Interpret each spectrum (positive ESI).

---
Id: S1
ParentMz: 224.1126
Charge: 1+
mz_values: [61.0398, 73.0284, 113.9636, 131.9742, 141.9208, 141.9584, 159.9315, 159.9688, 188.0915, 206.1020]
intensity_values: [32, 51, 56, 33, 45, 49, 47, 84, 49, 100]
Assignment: Ion C8H18NO6+, likely [M+H]+ of C8H17NO6; structure open. Elutes at 0.3 min.

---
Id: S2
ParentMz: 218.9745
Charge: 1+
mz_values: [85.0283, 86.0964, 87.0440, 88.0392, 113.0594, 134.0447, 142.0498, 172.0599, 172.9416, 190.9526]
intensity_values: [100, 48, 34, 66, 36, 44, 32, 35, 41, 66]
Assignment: No formula scored well. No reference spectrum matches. Elutes at 0.4 min.

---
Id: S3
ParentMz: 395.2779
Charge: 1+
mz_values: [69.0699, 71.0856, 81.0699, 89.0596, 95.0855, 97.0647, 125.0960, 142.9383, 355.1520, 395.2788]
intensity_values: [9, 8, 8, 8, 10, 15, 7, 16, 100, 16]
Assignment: By mass alone: 125.0960 C8H13O+, 97.0647 C6H9O+, 95.0855 C7H11+, 89.0596 C4H9O2+, 81.0699 C6H9+, 71.0856 C5H11+, 69.0699 C5H9+. No formula scored well. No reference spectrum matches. Elutes at 6.3 min.

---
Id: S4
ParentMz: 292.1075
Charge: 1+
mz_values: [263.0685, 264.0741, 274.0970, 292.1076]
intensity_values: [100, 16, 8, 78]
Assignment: Likely 1-amino-4-(ethylamino)-9,10-dioxoanthracene-2-carbonitrile, CCNc1cc(C#N)c(N)c2c1C(=O)c1ccccc1C2=O (C17H13N3O2, [M+H]+). Class: Anthracenes. (p = 0.71). Elutes at 6.5 min.
Ranked candidates for C17H13N3O2 [M+H]+: 1-amino-4-(ethylamino)-9,10-dioxoanthracene-2-carbonitrile, CCNc1cc(C#N)c(N)c2c1C(=O)c1ccccc1C2=O: 0.71 | not listed: 0.29
Assigned peaks: 263.0685: C15H9N3O2+• | 274.0970: C17H12N3O+ | 292.1076: C17H14N3O2+ precursor

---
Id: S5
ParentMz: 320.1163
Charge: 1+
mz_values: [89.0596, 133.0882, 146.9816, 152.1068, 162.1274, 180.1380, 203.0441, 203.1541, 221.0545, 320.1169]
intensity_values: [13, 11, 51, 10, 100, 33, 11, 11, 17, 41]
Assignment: By mass alone: 162.1274 C11H16N+, 152.1068 C9H14NO+, 89.0596 C4H9O2+. No formula scored well. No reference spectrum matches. Elutes at 6.7 min.

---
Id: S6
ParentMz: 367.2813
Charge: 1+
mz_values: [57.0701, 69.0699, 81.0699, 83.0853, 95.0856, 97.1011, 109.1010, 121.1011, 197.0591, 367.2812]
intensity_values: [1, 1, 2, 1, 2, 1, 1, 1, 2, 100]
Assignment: Ion C20H40NaO4+, likely [M+Na]+ of C20H40O4; structure open. This ion alone may not settle the call. (p = 0.80). Elutes at 7.9 min.
Assigned peaks: 57.0701: C4H9+ | 69.0699: C5H9+ | 81.0699: C6H9+ | 83.0853: C6H11+ | 95.0856: C7H11+ | 97.1011: C7H13+ | 109.1010: C8H13+ | 121.1011: C9H13+ | 367.2812: C20H40NaO4+ precursor

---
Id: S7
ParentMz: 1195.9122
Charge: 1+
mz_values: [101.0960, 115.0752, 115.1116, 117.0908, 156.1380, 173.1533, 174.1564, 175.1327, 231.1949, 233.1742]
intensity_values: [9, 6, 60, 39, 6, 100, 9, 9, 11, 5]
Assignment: By mass alone: 173.1533 C10H21O2+, 156.1380 C9H18NO+, 117.0908 C6H13O2+, 115.1116 C7H15O+, 115.0752 C6H11O2+, 101.0960 C6H13O+. No formula scored well. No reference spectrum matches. Elutes at 9.7 min.

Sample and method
Source given for the study: built environment
Acquired on: Q Exactive
Extract: 50% ethanol
Material: linoleum surface swab
Setting: research building
Method: C18 positive ESI Q Exactive Plus
Surface location: floor_Lab
Dataset: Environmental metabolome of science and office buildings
